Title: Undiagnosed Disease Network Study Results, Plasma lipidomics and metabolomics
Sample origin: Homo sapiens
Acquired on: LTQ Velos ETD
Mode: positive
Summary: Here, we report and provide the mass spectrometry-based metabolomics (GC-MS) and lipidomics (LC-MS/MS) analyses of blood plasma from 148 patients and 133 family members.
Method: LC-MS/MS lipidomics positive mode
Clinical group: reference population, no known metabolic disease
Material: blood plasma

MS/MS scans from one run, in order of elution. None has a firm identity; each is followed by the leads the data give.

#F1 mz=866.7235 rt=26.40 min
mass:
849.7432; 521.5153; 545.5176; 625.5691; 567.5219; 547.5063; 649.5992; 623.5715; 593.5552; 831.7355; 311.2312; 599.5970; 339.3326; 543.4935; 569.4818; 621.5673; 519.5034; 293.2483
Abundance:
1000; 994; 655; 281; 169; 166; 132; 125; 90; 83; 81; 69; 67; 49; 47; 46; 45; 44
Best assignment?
Main product ions: 599.5970 C38H79O4+, 543.4935 C40H63+, 293.2483 C19H33O2+. Best ion formula, uncertain: C55H96NO6+. Class: Glycerolipids. Estimated probability 0.79.

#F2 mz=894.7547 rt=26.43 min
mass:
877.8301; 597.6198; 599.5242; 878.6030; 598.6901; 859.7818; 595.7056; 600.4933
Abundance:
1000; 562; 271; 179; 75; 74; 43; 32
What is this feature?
Peaks explained: 599.5242 C36H71O6+, 597.6198 C39H81O3+. Best ion formula, uncertain: C57H100NO6+. Some main peaks are unassigned, so the spectrum may be mixed.

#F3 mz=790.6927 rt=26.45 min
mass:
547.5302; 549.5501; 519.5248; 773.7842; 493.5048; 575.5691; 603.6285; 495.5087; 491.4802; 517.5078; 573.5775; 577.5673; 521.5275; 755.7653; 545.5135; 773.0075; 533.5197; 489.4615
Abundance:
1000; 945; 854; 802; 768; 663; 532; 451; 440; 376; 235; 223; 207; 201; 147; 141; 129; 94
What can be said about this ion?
Best ion formula, uncertain: C49H92NO6+.

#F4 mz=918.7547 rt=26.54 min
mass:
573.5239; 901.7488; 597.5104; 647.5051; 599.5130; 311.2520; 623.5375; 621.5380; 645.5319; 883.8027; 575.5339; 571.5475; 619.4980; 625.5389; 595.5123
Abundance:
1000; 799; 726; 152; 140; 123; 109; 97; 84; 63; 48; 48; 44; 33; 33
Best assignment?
Peaks explained: 647.5051 C43H67O4+, 597.5104 C36H69O6+, 573.5239 C38H69O3+, 571.5475 C39H71O2+. Best ion formula, uncertain: C59H100NO6+. Estimated probability 0.84.

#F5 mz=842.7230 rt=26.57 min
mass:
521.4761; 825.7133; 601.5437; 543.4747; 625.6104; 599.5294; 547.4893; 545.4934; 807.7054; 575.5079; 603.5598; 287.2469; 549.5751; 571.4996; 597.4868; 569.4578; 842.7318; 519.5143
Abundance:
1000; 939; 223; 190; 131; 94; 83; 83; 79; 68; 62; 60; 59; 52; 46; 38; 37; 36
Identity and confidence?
Peaks explained: 597.4868 C39H65O4+, 545.4934 C36H65O3+. Best ion formula, uncertain: C53H96NO6+.

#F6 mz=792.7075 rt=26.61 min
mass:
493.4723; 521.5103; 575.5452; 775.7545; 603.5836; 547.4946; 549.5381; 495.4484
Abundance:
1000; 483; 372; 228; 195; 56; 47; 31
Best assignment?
Best ion formula, uncertain: C49H94NO6+.

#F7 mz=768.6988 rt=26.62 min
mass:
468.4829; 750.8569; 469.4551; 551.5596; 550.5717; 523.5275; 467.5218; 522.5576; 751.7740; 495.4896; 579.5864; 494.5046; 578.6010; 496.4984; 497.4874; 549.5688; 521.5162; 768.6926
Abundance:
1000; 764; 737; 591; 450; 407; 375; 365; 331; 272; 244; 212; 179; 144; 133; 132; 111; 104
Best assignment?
Best ion formula, uncertain: C47H92NO6+. What was isolated is the M+2 isotope of that ion.

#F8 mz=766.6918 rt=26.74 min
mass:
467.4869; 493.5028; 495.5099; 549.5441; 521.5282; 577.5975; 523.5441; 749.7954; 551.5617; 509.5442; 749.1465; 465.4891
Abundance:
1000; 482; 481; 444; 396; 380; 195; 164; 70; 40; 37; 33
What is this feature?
Composition C47H92NO6+; not identified further. A better scan would help confirm this.

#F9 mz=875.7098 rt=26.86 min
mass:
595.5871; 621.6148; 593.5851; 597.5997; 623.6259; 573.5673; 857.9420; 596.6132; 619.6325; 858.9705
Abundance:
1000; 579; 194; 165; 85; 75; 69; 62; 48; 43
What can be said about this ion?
Composition C55H96NaO6+; not identified further. A better scan would help confirm this.

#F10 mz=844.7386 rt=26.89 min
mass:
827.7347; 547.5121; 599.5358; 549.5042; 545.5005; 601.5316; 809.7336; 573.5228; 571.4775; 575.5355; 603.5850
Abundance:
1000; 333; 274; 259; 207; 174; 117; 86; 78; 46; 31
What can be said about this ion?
Best ion formula, uncertain: C53H98NO6+. Estimated probability 0.68.

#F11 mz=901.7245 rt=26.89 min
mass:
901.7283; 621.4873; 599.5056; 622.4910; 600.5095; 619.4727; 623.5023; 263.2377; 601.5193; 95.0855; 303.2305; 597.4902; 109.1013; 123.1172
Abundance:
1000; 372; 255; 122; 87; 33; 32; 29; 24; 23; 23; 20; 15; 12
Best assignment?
Main product ions: 599.5056 C39H67O4+, 263.2377 C18H31O+. Best ion formula, uncertain: C57H98NaO6+.

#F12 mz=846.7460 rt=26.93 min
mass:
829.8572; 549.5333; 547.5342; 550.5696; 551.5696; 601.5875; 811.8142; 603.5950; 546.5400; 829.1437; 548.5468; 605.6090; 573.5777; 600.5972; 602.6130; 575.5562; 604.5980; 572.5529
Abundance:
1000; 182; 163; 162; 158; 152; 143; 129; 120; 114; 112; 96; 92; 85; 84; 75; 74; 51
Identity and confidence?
Best ion formula, uncertain: C53H98NO6+. What was isolated is the M+2 isotope of that ion.

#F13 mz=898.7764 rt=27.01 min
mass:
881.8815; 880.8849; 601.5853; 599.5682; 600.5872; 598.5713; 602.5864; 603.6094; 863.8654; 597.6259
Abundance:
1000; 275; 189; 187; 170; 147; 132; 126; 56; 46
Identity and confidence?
Best ion formula, uncertain: C57H102NO6+. What was isolated is the M+2 isotope of that ion.

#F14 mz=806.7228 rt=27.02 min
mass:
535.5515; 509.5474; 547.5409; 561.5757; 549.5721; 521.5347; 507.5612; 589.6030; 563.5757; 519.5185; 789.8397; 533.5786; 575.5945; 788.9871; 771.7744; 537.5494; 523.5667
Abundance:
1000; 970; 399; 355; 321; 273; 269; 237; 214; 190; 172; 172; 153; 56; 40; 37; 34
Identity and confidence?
Best ion formula, uncertain: C50H96NO6+.

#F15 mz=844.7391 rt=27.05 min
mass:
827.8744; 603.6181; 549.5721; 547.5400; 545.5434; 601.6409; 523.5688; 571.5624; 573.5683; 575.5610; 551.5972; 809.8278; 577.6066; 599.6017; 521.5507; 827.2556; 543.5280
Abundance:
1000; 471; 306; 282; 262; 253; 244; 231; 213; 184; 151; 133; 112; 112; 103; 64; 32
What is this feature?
Best ion formula, uncertain: C53H98NO6+.
